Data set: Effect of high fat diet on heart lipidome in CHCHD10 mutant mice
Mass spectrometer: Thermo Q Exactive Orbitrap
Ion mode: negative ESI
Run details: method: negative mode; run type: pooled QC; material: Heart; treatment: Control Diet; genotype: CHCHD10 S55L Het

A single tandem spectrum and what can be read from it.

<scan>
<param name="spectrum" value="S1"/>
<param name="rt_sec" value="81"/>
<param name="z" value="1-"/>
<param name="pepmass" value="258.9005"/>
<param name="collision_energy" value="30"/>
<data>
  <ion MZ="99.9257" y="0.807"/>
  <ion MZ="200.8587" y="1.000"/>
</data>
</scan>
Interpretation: Reads as inorganic or metal-containing ion. A better scan would help confirm this. Estimated probability 0.78.
